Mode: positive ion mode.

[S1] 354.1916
93.0708 [15](C7H9+) 102.0555 [19](C4H8NO2+) 105.0704 [14](C8H9+)
124.0759 [18](C7H10NO+) 133.1015 [15] 159.1174 [13](C12H15+)
161.0963 [13](C11H13O+) 175.0753 [14](C11H11O2+) 189.0915 [15](C12H13O2+)
203.1069 [14](C13H15O2+) 231.1021 [14] 262.1095 [18]
276.1243 [16](C15H18NO4+ loss of C3H10O2) 294.1703 [37](C16H24NO4+ loss of C2H4O2) 322.1295 [22]
336.1075 [17] 336.1449 [39] 354.1918 [100](C18H28NO6+ precursor)
Interpretation: Best ion formula, uncertain: C18H28NO6+. It comes off at 4.7 min.

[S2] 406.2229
69.0344 [4](C4H5O+) 70.0660 [7](C4H8N+) 83.0499 [7](C5H7O+)
86.0972 [5](C5H12N+) 109.0656 [5](C7H9O+) 119.0859 [5](C9H11+)
120.0813 [5](C8H10N+) 211.1119 [5](C15H15O+) 213.0922 [6](C14H13O2+)
227.1069 [5](C15H15O2+) 255.1023 [5] 361.1334 [5]
375.1569 [7] 388.1445 [7] 388.2146 [5](C22H30NO5+ loss of H2O)
389.1312 [5] 389.1745 [8] 406.2237 [100](C22H32NO6+ precursor)
Interpretation: Best ion formula, uncertain: C22H32NO6+. It comes off at 4.7 min.

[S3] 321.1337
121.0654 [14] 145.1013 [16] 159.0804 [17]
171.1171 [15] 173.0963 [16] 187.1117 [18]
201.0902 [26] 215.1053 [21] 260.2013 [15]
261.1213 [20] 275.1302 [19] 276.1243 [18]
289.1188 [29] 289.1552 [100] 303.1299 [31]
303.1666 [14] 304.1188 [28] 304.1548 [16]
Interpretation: Ion C17H21O6+, likely [M+H]+ of C17H20O6; structure open. It comes off at 4.8 min.

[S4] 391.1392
81.0706 [55](C6H9+) 93.0704 [55](C7H9+) 109.0653 [61](C7H9O+)
145.1008 [57](C11H13+) 149.0236 [87](C8H5O3+) 151.0754 [55](C9H11O2+)
199.1120 [62](C14H15O+) 239.1069 [71](C16H15O2+) 285.1137 [70](C17H17O4+)
299.0652 [69] 313.1121 [68] 327.1242 [64](C19H19O5+ loss of CH2O2 + H2O)
331.1266 [58] 345.1375 [100] 359.1219 [62]
373.1314 [93](C20H21O7+ loss of H2O) 373.1728 [72] 374.1612 [95]
Interpretation: The ion is C20H23O8+. It comes off at 4.7 min.

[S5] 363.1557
105.0707 [11](C8H9+) 185.0967 [12](C13H13O+) 211.1129 [12](C15H15O+)
239.1077 [10](C16H15O2+) 243.1033 [13](C15H15O3+) 257.1198 [15]
285.1173 [12] 299.1294 [10] 303.1317 [12]
317.1447 [18] 318.1358 [12](C17H20NO5+ loss of CH3NO) 331.1284 [26](C17H19N2O5+ loss of CH4O)
331.1668 [12] 345.1425 [25] 345.1865 [13]
346.1287 [19](C18H20NO6+ loss of NH3) 346.1661 [12] 363.1547 [100](C18H23N2O6+ precursor)
Interpretation: Best ion formula, uncertain: C18H23N2O6+. It comes off at 4.7 min.

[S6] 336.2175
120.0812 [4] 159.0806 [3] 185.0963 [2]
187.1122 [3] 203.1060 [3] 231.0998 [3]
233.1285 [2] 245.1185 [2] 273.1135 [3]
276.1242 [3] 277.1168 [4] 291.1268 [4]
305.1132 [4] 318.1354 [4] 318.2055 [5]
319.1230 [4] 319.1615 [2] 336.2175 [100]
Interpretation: The ion is C19H30NO4+. It comes off at 4.8 min.

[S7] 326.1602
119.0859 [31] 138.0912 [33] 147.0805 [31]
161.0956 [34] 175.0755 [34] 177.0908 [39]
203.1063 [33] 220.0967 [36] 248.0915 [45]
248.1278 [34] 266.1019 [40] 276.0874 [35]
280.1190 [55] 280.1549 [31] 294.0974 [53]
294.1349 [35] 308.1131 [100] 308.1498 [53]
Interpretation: Mass differences fit H2O to 308.1498, CH4O to 294.1349, CH2O2 to 280.1549, C2H6O to 280.1190. By mass alone: 119.0859 C9H11+. It comes off at 4.7 min.

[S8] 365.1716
159.0806 [12](C11H11O+) 189.0903 [16] 213.0915 [12](C14H13O2+)
231.1020 [13](C14H15O3+) 259.0974 [13](C15H15O4+) 273.1147 [12](C16H17O4+ loss of C2H8N2O2)
301.1092 [14](C17H17O5+ loss of CH8N2O) 305.1096 [13] 319.1213 [13]
320.1506 [13](C17H22NO5+ loss of CH3NO) 333.1077 [16] 333.1449 [24](C17H21N2O5+ loss of CH4O)
334.1288 [23](C17H20NO6+ loss of CH5N) 347.1176 [25] 347.1615 [28](C18H23N2O5+ loss of H2O)
348.1464 [26](C18H22NO6+ loss of NH3) 348.1875 [14] 365.1701 [100](C18H25N2O6+ precursor)
Interpretation: Best ion formula, uncertain: C18H25N2O6+. It comes off at 4.7 min.

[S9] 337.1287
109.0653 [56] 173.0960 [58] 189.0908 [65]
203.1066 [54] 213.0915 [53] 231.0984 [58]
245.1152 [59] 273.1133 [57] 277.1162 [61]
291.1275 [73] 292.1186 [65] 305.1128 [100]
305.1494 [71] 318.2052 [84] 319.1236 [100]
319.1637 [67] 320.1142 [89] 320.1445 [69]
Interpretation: Best ion formula, uncertain: C17H21O7+. It comes off at 4.7 min.

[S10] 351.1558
124.0760 [14](C7H10NO+) 157.1013 [13](C12H13+) 164.0708 [13](C9H10NO2+)
245.1148 [16](C10H17N2O5+) 246.1124 [14](C14H16NO3+) 274.1081 [14](C15H16NO4+ loss of C2H7NO2)
277.1165 [12] 287.1304 [13] 291.1324 [20]
301.1172 [12] 305.1443 [13] 306.1346 [21](C16H20NO5+ loss of CH3NO)
319.1289 [54](C16H19N2O5+ loss of CH4O) 320.1140 [16](C16H18NO6+ loss of CH5N) 333.1414 [27]
334.1294 [35](C17H20NO6+ loss of NH3) 334.1654 [12] 351.1541 [100](C17H23N2O6+ precursor)
Interpretation: Best ion formula, uncertain: C17H23N2O6+. This scan alone may not settle the call. It comes off at 4.7 min.

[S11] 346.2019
83.0498 [4](C5H7O+) 86.0971 [15](C5H12N+) 93.0702 [4](C7H9+)
99.0447 [4](C5H7O2+) 105.0705 [5](C8H9+) 109.0653 [4](C7H9O+)
146.1174 [6](C7H16NO2+) 171.1168 [4](C13H15+) 173.1287 [9]
199.1120 [4](C14H15O+) 201.1246 [4] 242.1749 [5](C13H24NO3+)
282.0523 [4] 301.1464 [4] 315.1340 [4]
328.1222 [5] 329.1436 [4] 346.2011 [100](C20H28NO4+ precursor)
Interpretation: Best ion formula, uncertain: C20H28NO4+. It comes off at 4.8 min.

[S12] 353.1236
109.0653 [46](C7H9O+) 119.0860 [46](C9H11+) 173.0966 [48](C12H13O+)
201.0907 [59](C13H13O2+) 203.1068 [47](C13H15O2+) 215.1065 [53](C14H15O2+)
219.1016 [48](C13H15O3+) 243.1023 [52](C15H15O3+) 276.1237 [46]
289.1441 [49] 294.1704 [64] 321.1062 [67]
321.1445 [82] 334.1298 [60] 335.1136 [83](C17H19O7+ loss of H2O)
335.1619 [69] 336.1445 [100] 353.1245 [94](C17H21O8+ precursor)
Interpretation: Ion C17H21O8+, likely [M+H]+ of C17H20O8; structure open. It comes off at 4.7 min.

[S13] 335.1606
107.0863 [11](C8H11+) 147.0807 [11](C10H11O+) 159.0809 [12](C11H11O+)
171.1172 [11](C13H15+) 215.1071 [11](C14H15O2+) 229.0863 [15](C14H13O3+)
229.1227 [11](C15H17O2+) 275.1371 [14] 289.1095 [15](C16H17O5+ loss of CH6N2)
289.1483 [10] 290.1409 [11](C16H20NO4+ loss of CH3NO) 303.1339 [32](C16H19N2O4+ loss of CH4O)
317.1044 [14] 317.1440 [20] 318.1346 [18](C17H20NO5+ loss of NH3)
318.1710 [12] 318.2011 [13] 335.1601 [100](C17H23N2O5+ precursor)
Interpretation: Best ion formula, uncertain: C17H23N2O5+. It comes off at 4.7 min.

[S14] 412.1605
69.0343 [47](C4H5O+) 85.0291 [100](C4H5O2+) 91.0219 [28]
95.0493 [25](C6H7O+) 99.0448 [21](C5H7O2+) 109.0654 [22](C7H9O+)
113.0238 [33](C5H5O3+) 152.9109 [22] 163.0754 [22](C10H11O2+)
185.0267 [56] 203.0377 [62] 289.1086 [25](C16H17O5+)
328.9572 [26] 334.1298 [26](C17H20NO6+ loss of C2H6O3) 377.1216 [23]
393.1666 [23] 394.1484 [39] 395.1344 [21](C19H23O9+ loss of NH3)
Interpretation: Best ion formula, uncertain: C19H26NO9+. It comes off at 4.6 min.

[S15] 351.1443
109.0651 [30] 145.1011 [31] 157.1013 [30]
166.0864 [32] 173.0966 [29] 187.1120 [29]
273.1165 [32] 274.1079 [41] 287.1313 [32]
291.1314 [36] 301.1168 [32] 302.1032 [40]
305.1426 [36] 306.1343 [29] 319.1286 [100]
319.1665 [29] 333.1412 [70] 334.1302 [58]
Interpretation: By mass alone: 157.1013 C12H13+, 145.1011 C11H13+. It comes off at 4.8 min.

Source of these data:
Source given for the study: environmental samples
This injection: material: marine dissolved organic matter, PPL extract; method: laboratory 12; extract: PPL solid-phase extraction
Study: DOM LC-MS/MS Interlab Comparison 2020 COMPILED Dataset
